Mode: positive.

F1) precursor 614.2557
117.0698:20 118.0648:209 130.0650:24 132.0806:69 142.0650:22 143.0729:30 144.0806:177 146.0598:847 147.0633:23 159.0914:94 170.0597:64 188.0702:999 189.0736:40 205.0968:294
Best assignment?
Formula candidates: C27H40N3O13+, score 0.45. Fragments with one fitting formula: 159.0914 C10H11N2+, 144.0806 C10H10N+, 132.0806 C9H10N+, 118.0648 C8H8N+. Energy setting: 27.5.

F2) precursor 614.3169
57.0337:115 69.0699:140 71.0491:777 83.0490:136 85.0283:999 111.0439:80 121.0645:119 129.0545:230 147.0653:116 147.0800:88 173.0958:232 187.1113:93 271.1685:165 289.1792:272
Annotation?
Tentative composition C30H48NO12+. (p = 0.83). Energy setting: 27.5.
Peaks:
- 57.0337 = C3H5O+
- 69.0699 = C5H9+
- 71.0491 = C4H7O+
- 83.0490 = C5H7O+
- 85.0283 = C4H5O2+
- 111.0439 = C6H7O2+
- 121.0645 = C8H9O+
- 129.0545 = C6H9O3+
- 147.0653 = C6H11O4+
- 147.0800 = C10H11O+
- 173.0958 = C12H13O+
- 187.1113 = C13H15O+
- 271.1685 = C18H23O2+
- 289.1792 = C18H25O3+

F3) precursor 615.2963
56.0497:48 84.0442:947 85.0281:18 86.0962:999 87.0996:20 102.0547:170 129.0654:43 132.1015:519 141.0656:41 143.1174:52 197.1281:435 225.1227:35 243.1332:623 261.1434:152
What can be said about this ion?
Formula candidates: C25H47N2O15+, score 0.57. If C25H47N2O15+: fragments: 261.1434 C11H21N2O5+, 243.1332 C11H19N2O4+, 197.1281 C10H17N2O2+, 143.1174 C7H15N2O+, 141.0656 C6H9N2O2+, 132.1015 C6H14NO2+, 129.0654 C5H9N2O2+, 102.0547 C4H8NO2+, 86.0962 C5H12N+, 84.0442 C4H6NO+, 56.0497 C3H6N+. Energy setting: 27.5.

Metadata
Species named by the depositors: Manihot esculenta
Instrument: Q Exactive
Project: Reference metabolome of Manihot esculenta, several tissues, redundant spectra removed
